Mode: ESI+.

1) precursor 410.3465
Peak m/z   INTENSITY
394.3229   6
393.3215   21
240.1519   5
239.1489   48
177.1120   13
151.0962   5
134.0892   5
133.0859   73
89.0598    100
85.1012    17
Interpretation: Low-mass fragments fit 133.0859 C6H13O3+, 89.0598 C4H9O2+, 85.1012 C6H13+. Commonly read as 133.0859 (polyethylene glycol unit), 89.0598 (polyethylene glycol unit), though other structures fit. Retention time: 639 s.

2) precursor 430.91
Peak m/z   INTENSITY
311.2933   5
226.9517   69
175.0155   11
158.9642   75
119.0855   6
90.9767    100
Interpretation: Reads as inorganic or metal-containing ion. Retention time: 645 s.

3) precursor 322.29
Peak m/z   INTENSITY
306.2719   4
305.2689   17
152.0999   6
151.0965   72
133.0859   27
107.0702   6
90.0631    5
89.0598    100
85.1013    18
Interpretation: Low-mass fragments fit 107.0702 C4H11O3+, 89.0598 C4H9O2+, 85.1013 C6H13+. Commonly read as 89.0598 (polyethylene glycol unit), though other structures fit. Retention time: 639 s.

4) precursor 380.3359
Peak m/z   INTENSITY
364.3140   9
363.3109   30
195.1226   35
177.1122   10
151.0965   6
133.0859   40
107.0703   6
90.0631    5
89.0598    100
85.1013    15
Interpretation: Low-mass fragments fit 133.0859 C6H13O3+, 107.0703 C4H11O3+, 89.0598 C4H9O2+, 85.1013 C6H13+. Commonly read as 133.0859 (polyethylene glycol unit), 89.0598 (polyethylene glycol unit), though other structures fit. Retention time: 655 s.

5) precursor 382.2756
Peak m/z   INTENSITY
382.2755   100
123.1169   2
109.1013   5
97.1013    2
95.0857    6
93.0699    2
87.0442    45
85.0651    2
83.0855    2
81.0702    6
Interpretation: Low-mass fragments fit 109.1013 C8H13+, 95.0857 C7H11+, 93.0699 C7H9+, 87.0442 C4H7O2+, 83.0855 C6H11+, 81.0702 C6H9+. Retention time: 664 s.

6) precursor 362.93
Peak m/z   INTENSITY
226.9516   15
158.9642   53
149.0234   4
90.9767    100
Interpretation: Reads as salt cluster ion (C2H9O10SNa6+). Retention time: 693 s.

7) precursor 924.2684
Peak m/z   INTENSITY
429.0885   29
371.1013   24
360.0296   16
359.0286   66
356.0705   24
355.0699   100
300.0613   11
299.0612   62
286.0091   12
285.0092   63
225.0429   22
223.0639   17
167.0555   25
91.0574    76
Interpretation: Reads as siloxane background ion. Retention time: 669 s.

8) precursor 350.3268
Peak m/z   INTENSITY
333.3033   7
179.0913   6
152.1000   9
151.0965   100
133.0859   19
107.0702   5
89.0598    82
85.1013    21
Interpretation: Low-mass fragments fit 133.0859 C6H13O3+, 89.0598 C4H9O2+, 85.1013 C6H13+. Commonly read as 133.0859 (polyethylene glycol unit), 89.0598 (polyethylene glycol unit), though other structures fit. Retention time: 659 s.

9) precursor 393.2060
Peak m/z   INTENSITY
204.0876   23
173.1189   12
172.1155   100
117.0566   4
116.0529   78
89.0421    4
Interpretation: No confident match or formula. Retention time: 683 s.

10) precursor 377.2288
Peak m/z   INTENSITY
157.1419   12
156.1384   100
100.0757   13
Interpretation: Low-mass fragments fit 156.1384 C9H18NO+, 100.0757 C5H10NO+. Retention time: 672 s.

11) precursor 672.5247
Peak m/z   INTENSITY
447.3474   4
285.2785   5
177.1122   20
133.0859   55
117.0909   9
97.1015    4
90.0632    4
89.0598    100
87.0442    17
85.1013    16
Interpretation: Low-mass fragments fit 133.0859 C6H13O3+, 117.0909 C6H13O2+, 89.0598 C4H9O2+, 87.0442 C4H7O2+, 85.1013 C6H13+. Commonly read as 133.0859 (polyethylene glycol unit), 89.0598 (polyethylene glycol unit), though other structures fit. Retention time: 677 s.

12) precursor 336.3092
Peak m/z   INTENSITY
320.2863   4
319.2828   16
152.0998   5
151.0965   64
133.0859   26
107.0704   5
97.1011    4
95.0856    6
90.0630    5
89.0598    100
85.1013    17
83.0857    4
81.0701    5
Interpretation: Low-mass fragments fit 133.0859 C6H13O3+, 107.0704 C4H11O3+, 95.0856 C7H11+, 89.0598 C4H9O2+, 85.1013 C6H13+, 81.0701 C6H9+. Commonly read as 133.0859 (polyethylene glycol unit), 89.0598 (polyethylene glycol unit), though other structures fit. Retention time: 655 s.

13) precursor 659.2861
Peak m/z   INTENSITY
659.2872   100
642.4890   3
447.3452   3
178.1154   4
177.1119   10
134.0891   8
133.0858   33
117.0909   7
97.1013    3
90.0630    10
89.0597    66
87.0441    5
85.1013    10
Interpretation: Low-mass fragments fit 133.0858 C6H13O3+, 117.0909 C6H13O2+, 89.0597 C4H9O2+, 87.0441 C4H7O2+, 85.1013 C6H13+. Commonly read as 133.0858 (polyethylene glycol unit), 89.0597 (polyethylene glycol unit), though other structures fit. Retention time: 662 s.

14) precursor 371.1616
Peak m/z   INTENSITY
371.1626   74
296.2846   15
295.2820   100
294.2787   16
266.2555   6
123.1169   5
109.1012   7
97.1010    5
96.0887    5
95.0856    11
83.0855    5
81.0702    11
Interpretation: Reads as siloxane background ion. A better scan would help confirm this. Retention time: 668 s.

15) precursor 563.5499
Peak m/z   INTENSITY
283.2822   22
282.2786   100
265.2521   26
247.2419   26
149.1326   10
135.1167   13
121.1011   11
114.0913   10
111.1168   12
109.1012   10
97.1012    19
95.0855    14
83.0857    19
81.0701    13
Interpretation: The ion at 282.2786 would be the monomer if this is a proton-bound dimer. Low-mass fragments fit 149.1326 C11H17+, 135.1167 C10H15+, 121.1011 C9H13+, 114.0913 C6H12NO+, 111.1168 C8H15+, 109.1012 C8H13+, 97.1012 C7H13+, 95.0855 C7H11+, 83.0857 C6H11+, 81.0701 C6H9+. Retention time: 675 s.

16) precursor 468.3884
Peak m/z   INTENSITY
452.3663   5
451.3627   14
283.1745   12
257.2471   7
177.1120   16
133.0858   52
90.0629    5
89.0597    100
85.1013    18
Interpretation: Low-mass fragments fit 133.0858 C6H13O3+, 89.0597 C4H9O2+, 85.1013 C6H13+. Commonly read as 133.0858 (polyethylene glycol unit), 89.0597 (polyethylene glycol unit), though other structures fit. Retention time: 651 s.

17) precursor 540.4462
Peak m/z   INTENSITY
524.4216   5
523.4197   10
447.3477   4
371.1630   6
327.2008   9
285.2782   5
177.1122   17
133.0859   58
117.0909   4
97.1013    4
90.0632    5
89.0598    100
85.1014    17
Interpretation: Low-mass fragments fit 133.0859 C6H13O3+, 89.0598 C4H9O2+, 85.1014 C6H13+. Commonly read as 133.0859 (polyethylene glycol unit), 89.0598 (polyethylene glycol unit), though other structures fit. Retention time: 680 s.

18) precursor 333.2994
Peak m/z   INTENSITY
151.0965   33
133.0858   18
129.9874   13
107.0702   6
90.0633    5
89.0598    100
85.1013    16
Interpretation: Low-mass fragments fit 133.0858 C6H13O3+, 107.0702 C4H11O3+, 89.0598 C4H9O2+, 85.1013 C6H13+. Commonly read as 133.0858 (polyethylene glycol unit), 89.0598 (polyethylene glycol unit), though other structures fit. Retention time: 668 s.

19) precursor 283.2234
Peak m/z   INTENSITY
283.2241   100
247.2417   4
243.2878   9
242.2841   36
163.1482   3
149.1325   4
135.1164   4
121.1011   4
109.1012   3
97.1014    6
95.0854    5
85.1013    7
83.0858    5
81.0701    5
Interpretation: Low-mass fragments fit 85.1013 C6H13+, 83.0858 C6H11+, 81.0701 C6H9+. Retention time: 640 s.

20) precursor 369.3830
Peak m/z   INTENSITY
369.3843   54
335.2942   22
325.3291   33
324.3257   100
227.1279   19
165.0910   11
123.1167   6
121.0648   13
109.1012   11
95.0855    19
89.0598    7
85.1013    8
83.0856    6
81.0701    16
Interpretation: Low-mass fragments fit 123.1167 C9H15+, 121.0648 C8H9O+, 109.1012 C8H13+, 95.0855 C7H11+, 89.0598 C4H9O2+, 85.1013 C6H13+, 83.0856 C6H11+, 81.0701 C6H9+. Retention time: 641 s.

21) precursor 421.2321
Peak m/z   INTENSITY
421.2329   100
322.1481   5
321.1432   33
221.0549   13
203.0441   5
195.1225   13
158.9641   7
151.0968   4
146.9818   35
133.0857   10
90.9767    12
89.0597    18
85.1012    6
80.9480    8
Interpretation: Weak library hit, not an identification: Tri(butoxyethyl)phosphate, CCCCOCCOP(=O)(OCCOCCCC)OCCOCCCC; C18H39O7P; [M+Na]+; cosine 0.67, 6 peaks. Low-mass fragments fit 151.0968 C6H15O4+, 89.0597 C4H9O2+, 85.1012 C6H13+. Commonly read as 89.0597 (polyethylene glycol unit), though other structures fit. Retention time: 688 s.

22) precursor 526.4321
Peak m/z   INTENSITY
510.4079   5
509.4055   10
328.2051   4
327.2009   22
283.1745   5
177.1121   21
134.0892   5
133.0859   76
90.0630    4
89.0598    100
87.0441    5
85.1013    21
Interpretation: Low-mass fragments fit 133.0859 C6H13O3+, 89.0598 C4H9O2+, 85.1013 C6H13+. Commonly read as 133.0859 (polyethylene glycol unit), 89.0598 (polyethylene glycol unit), though other structures fit. Retention time: 656 s.

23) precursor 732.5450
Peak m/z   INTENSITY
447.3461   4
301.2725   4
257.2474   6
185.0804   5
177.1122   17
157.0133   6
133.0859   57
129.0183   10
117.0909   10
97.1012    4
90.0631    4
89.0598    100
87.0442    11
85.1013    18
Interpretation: Low-mass fragments fit 157.0133 C6H5O5+, 133.0859 C6H13O3+, 117.0909 C6H13O2+, 89.0598 C4H9O2+, 87.0442 C4H7O2+, 85.1013 C6H13+. Commonly read as 133.0859 (polyethylene glycol unit), 89.0598 (polyethylene glycol unit), though other structures fit. Retention time: 646 s.

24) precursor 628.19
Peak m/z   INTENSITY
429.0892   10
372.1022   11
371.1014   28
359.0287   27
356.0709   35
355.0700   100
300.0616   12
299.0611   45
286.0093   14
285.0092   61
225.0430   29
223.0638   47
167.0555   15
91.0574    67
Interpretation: Reads as siloxane background ion. Retention time: 692 s.

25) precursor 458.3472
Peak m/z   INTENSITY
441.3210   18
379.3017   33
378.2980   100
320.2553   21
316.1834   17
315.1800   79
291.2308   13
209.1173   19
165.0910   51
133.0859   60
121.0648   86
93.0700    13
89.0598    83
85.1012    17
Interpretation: Low-mass fragments fit 133.0859 C6H13O3+, 121.0648 C8H9O+, 93.0700 C7H9+, 89.0598 C4H9O2+, 85.1012 C6H13+. Commonly read as 133.0859 (polyethylene glycol unit), 89.0598 (polyethylene glycol unit), though other structures fit. Retention time: 645 s.

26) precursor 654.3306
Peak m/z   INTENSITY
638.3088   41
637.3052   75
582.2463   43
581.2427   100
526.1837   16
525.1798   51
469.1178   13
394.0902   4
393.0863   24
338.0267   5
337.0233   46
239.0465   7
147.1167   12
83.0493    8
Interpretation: Low-mass fragments fit 147.1167 C11H15+, 83.0493 C5H7O+. Retention time: 662 s.

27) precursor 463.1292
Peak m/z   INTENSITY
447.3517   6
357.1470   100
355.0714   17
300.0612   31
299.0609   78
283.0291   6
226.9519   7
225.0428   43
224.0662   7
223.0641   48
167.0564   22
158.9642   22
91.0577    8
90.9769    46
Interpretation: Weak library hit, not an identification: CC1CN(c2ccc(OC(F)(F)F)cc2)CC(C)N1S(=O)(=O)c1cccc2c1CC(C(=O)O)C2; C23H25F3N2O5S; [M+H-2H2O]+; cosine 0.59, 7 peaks. Low-mass fragments fit 167.0564 C6H7N4O2+. Retention time: 654 s.

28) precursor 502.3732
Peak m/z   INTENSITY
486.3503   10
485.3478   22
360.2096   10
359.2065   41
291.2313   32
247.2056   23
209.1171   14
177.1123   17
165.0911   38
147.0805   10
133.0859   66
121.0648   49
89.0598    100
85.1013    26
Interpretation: Low-mass fragments fit 133.0859 C6H13O3+, 121.0648 C8H9O+, 89.0598 C4H9O2+, 85.1013 C6H13+. Commonly read as 133.0859 (polyethylene glycol unit), 89.0598 (polyethylene glycol unit), though other structures fit. Retention time: 639 s.

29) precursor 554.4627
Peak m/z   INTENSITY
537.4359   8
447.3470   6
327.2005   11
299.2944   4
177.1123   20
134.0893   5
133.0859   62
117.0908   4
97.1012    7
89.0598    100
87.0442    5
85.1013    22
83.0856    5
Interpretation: Low-mass fragments fit 133.0859 C6H13O3+, 97.1012 C7H13+, 89.0598 C4H9O2+, 85.1013 C6H13+. Commonly read as 133.0859 (polyethylene glycol unit), 89.0598 (polyethylene glycol unit), though other structures fit. Retention time: 695 s.

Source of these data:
Source given for the study: environmental samples
Mass spectrometer: Q Exactive
Preparation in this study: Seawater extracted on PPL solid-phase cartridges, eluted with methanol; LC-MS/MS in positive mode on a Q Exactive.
Extract: PPL solid-phase extraction
Method: positive mode
Material: seawater dissolved organic matter
Project: Marine DOM Hawaii K-Bay Survey
